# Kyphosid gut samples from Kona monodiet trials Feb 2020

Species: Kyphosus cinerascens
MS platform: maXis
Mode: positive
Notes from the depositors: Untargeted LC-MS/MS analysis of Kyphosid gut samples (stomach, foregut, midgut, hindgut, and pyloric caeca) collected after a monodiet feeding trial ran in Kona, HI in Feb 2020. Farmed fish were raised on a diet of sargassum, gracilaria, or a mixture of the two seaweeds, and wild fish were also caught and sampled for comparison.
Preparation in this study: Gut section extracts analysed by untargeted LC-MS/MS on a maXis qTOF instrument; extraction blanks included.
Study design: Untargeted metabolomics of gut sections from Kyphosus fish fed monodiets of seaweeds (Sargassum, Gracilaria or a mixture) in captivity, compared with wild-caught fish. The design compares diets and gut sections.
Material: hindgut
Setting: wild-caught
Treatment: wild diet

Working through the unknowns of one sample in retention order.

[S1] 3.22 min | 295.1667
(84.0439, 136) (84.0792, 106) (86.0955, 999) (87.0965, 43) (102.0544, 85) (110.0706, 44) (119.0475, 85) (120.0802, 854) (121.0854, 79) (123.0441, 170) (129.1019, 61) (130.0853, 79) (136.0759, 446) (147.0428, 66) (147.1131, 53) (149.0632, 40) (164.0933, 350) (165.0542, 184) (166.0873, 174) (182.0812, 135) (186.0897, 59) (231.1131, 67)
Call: Tentatively H-Leu-Tyr-OH, CC(C)CC(N)C(=O)NC(Cc1ccc(O)cc1)C(=O)O or a related isomer (C15H22N2O4, [M+H]+). (p = 0.54).
Possible structures for C15H22N2O4 [M+H]+ (probability): H-Leu-Tyr-OH, CC(C)CC(N)C(=O)NC(Cc1ccc(O)cc1)C(=O)O 0.54; Ile-Tyr, CCC(C)C(N)C(=O)NC(Cc1ccc(O)cc1)C(=O)O 0.09; none of these 0.37

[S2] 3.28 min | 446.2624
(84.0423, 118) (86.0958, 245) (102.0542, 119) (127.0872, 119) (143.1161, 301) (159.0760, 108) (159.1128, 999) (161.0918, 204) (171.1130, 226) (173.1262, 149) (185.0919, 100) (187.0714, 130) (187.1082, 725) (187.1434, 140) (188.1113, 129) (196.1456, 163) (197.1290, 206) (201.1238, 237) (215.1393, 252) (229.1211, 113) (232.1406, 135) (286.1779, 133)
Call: Low-mass fragments fit 171.1130 C8H15N2O2+, 159.1128 C7H15N2O2+, 86.0958 C5H12N+. Commonly read as 86.0958 (leucine or isoleucine immonium), though other structures fit. Ranked ion formulas (unconfirmed): C19H36N5O7+ (92% of fragment height).

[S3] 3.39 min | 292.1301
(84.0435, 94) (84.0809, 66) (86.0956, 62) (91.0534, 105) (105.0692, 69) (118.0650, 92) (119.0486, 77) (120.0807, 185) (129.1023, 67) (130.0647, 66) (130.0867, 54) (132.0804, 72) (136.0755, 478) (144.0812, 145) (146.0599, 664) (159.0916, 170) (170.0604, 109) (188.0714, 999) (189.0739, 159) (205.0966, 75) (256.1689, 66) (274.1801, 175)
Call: Composition C14H18N3O4+; not identified further. Class: Carboxylic acids and derivatives. (p = 0.99).
Possible structures for C14H17N3O4 [M+H]+ (probability): NC(CO)C(=O)NC(Cc1c[nH]c2ccccc12)C(=O)O 0.30; Trp-Ser, NC(Cc1c[nH]c2ccccc12)C(=O)NC(CO)C(=O)O 0.03; none of these 0.67

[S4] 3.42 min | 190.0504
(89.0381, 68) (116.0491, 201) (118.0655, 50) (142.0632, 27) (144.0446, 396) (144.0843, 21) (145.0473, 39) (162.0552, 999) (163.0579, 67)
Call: Precursor loses CO to 162.0552, CH2O2 to 144.0446, C2H2O3 to 116.0491. Likely Kynurenic acid, O=C(O)c1cc(=O)c2ccccc2[nH]1 (C10H7NO3, [M+H]+). (p = 0.79).
Possible structures for C10H7NO3 [M+H]+ (probability): Kynurenic acid, O=C(O)c1cc(=O)c2ccccc2[nH]1 0.79; 8-hydroxy-2-quinolinecarboxylic acid, O=C(O)c1ccc2cccc(O)c2n1 0.05; none of these 0.16

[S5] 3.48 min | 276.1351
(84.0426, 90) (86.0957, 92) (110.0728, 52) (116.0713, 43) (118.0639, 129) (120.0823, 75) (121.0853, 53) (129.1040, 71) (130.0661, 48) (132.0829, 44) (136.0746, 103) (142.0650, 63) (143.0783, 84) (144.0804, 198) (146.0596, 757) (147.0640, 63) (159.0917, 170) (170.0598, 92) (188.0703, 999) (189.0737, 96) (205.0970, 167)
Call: Likely Alanyl-tryptophan, CC(N)C(=O)NC(Cc1c[nH]c2ccccc12)C(=O)O or a close isomer (C14H17N3O3, [M+H]+). (p = 0.70).
Possible structures for C14H17N3O3 [M+H]+ (probability): Alanyl-tryptophan, CC(N)C(=O)NC(Cc1c[nH]c2ccccc12)C(=O)O 0.70; none of these 0.30

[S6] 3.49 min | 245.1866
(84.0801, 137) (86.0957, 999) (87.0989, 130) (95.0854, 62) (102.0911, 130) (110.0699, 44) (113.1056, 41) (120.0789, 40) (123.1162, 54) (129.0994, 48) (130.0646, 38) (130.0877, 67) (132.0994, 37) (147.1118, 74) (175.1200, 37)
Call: Likely H-Ile-Leu-OH, CCC(C)C(N)C(=O)NC(CC(C)C)C(=O)O or a close isomer (C12H24N2O3, [M+H]+). Class: Carboxylic acids and derivatives. (p = 0.76).
Possible structures for C12H24N2O3 [M+H]+ (probability): Leucylleucine, CC(C)CC(N)C(=O)NC(CC(C)C)C(=O)O 0.30; H-Leu-Ile-OH, CCC(C)C(NC(=O)C(N)CC(C)C)C(=O)O 0.08; H-Ile-Leu-OH, CCC(C)C(N)C(=O)NC(CC(C)C)C(=O)O 0.06; Isoleucylisoleucine, CCC(C)C(N)C(=O)NC(C(=O)O)C(C)CC 0.04; none of these 0.52

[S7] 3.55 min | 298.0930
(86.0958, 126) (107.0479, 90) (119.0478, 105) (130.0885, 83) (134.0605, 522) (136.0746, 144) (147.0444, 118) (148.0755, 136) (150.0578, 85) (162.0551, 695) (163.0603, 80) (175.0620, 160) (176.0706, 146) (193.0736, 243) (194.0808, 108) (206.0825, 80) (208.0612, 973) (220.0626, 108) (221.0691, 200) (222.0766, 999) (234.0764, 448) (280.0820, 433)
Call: Precursor loses H2O to 280.0820, CH2O2 + H2O to 234.0764. C13H16NO7+; most likely C13H15NO7 as [M+H]+. No structure assigned. (p = 0.85)

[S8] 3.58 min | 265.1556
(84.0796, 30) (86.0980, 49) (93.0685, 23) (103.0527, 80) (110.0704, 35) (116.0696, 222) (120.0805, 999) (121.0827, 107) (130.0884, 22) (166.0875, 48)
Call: Likely Phenylalanylvaline, CC(C)C(NC(=O)C(N)Cc1ccccc1)C(=O)O or a close isomer (C14H20N2O3, [M+H]+). A better scan would help confirm this. (p = 0.86).
Possible structures for C14H20N2O3 [M+H]+ (probability): Phenylalanylvaline, CC(C)C(NC(=O)C(N)Cc1ccccc1)C(=O)O 0.86; none of these 0.14

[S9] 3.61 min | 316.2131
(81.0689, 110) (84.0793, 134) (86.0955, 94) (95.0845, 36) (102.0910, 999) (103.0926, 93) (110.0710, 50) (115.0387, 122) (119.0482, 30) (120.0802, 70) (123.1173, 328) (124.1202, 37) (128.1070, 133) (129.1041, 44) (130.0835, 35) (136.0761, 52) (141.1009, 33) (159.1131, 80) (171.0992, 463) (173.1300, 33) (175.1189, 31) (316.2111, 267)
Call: C16H30NO5+; most likely C16H29NO5 as [M+H]+. No structure assigned. A better scan would help confirm this. (p = 0.85).
Possible structures for C16H29NO5 [M+H]+ (probability): COC(=O)CCC(=O)OCCN1C(C)(C)CC(O)CC1(C)C 0.09; CC1(C)CC(OC(=O)CCCC(=O)O)CC(C)(C)N1CCO (in silico) 0.03; none of these 0.88

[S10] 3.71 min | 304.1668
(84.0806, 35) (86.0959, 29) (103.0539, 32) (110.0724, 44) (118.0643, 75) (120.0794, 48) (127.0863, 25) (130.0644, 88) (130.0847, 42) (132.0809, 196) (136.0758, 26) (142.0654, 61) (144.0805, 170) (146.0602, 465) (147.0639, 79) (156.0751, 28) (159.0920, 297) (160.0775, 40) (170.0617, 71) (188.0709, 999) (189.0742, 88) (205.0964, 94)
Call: Tentatively Val-trp, CC(C)C(N)C(=O)NC(Cc1c[nH]c2ccccc12)C(=O)O or a related isomer (C16H21N3O3, [M+H]+). (p = 0.62).
Possible structures for C16H21N3O3 [M+H]+ (probability): Val-trp, CC(C)C(N)C(=O)NC(Cc1c[nH]c2ccccc12)C(=O)O 0.62; 2-(2-aminopentanoylamino)-3-(1H-indol-3-yl)propanoic acid, CCCC(N)C(=O)NC(Cc1c[nH]c2ccccc12)C(=O)O 0.07; tryptophylvaline, CC(C)C(NC(=O)C(N)Cc1c[nH]c2ccccc12)C(=O)O 0.04; none of these 0.27

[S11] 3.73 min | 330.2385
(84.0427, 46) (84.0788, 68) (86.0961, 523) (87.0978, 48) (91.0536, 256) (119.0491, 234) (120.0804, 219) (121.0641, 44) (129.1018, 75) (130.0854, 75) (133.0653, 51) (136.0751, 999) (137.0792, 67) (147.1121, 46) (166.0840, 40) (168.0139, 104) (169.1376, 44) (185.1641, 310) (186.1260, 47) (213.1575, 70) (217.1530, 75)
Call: Tentatively Ile-Val-Val, CCC(C)C(N)C(=O)NC(C(=O)NC(C(=O)O)C(C)C)C(C)C or a related isomer (C16H31N3O4, [M+H]+). (p = 0.52).
Possible structures for C16H31N3O4 [M+H]+ (probability): Ile-Val-Val, CCC(C)C(N)C(=O)NC(C(=O)NC(C(=O)O)C(C)C)C(C)C 0.17; Leu-Val-Val, CC(C)CC(N)C(=O)NC(C(=O)NC(C(=O)O)C(C)C)C(C)C 0.09; Val-Leu-Val, CC(C)CC(NC(=O)C(N)C(C)C)C(=O)NC(C(=O)O)C(C)C 0.03; none of these 0.71

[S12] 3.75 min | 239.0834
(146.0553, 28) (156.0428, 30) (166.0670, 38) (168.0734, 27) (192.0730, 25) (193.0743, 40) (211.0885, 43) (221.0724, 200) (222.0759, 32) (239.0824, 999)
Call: Precursor loses H2O to 221.0724, CO to 211.0885. Ion formula probably C14H11N2O2+. The call may need more than this one scan.

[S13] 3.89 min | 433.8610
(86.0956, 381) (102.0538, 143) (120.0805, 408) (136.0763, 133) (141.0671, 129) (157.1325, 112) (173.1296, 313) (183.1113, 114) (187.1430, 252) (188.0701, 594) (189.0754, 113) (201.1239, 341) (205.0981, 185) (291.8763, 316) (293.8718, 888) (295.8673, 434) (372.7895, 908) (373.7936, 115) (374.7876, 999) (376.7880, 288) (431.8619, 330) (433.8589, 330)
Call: Likely inorganic or metal-containing ion. (p = 0.80)

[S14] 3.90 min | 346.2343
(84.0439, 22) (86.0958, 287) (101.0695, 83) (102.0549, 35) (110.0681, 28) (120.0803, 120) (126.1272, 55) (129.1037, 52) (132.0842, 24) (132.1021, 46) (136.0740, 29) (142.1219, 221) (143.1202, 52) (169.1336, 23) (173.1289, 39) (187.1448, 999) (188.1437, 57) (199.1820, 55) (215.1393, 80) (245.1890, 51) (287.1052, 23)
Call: Tentatively Thr-Leu-Ile, CCC(C)C(NC(=O)C(CC(C)C)NC(=O)C(N)C(C)O)C(=O)O or a related isomer (C16H31N3O5, [M+H]+). (p = 0.51).
Possible structures for C16H31N3O5 [M+H]+ (probability): Thr-Ile-Leu, CCC(C)C(NC(=O)C(N)C(C)O)C(=O)NC(CC(C)C)C(=O)O 0.10; Thr-Ile-Ile, CCC(C)C(NC(=O)C(NC(=O)C(N)C(C)O)C(C)CC)C(=O)O 0.08; Thr-Leu-Ile, CCC(C)C(NC(=O)C(CC(C)C)NC(=O)C(N)C(C)O)C(=O)O 0.05; Thr-Leu-Leu, CC(C)CC(NC(=O)C(CC(C)C)NC(=O)C(N)C(C)O)C(=O)O 0.04; none of these 0.73

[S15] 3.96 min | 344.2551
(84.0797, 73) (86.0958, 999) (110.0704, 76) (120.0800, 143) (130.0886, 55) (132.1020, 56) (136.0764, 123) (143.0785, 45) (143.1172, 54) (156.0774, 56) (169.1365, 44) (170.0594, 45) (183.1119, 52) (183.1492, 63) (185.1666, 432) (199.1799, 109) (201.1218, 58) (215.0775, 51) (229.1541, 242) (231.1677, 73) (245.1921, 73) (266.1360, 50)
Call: Tentatively Leu-Val-Ile, CCC(C)C(NC(=O)C(NC(=O)C(N)CC(C)C)C(C)C)C(=O)O or a related isomer (C17H33N3O4, [M+H]+). (p = 0.51)
